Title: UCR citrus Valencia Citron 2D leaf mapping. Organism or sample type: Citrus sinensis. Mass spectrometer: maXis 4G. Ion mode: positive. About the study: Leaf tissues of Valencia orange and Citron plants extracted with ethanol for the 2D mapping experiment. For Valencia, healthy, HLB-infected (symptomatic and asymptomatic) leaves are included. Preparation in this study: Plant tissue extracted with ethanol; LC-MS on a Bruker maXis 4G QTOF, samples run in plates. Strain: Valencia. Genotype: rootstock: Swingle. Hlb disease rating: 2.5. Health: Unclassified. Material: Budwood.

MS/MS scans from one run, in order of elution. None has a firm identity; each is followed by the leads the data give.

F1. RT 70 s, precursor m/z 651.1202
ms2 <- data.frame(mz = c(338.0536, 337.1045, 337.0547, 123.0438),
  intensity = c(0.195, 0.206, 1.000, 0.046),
  ann = c(NA, "C18H18NaO5+", "C13H14NaO9+", "C7H7O2+"))
ID: Best ion formula, uncertain: C26H28NaO18+. A better scan would help confirm this. Confidence 0.64.

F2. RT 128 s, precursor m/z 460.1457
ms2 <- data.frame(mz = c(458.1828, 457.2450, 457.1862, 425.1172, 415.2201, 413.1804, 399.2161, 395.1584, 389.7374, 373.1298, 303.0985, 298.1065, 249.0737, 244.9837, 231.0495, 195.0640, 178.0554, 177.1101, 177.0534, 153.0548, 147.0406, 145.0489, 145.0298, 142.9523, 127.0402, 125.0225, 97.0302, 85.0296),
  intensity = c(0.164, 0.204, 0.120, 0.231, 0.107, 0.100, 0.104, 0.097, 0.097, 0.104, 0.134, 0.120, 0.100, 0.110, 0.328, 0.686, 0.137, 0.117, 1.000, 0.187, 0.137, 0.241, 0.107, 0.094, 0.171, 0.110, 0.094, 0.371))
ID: Low-mass fragments fit 153.0548 C8H9O3+.

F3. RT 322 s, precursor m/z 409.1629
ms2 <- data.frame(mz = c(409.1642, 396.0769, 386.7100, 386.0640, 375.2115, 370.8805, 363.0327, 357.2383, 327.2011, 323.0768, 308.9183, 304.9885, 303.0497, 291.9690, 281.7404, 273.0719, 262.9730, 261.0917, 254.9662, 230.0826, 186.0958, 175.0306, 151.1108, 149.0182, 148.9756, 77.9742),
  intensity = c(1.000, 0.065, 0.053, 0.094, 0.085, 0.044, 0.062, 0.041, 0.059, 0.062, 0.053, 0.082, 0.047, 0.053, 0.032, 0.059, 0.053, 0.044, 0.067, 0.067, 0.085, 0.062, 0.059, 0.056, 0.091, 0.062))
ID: Best ion formula, uncertain: C22H26NaO6+. This ion alone may not settle the call.
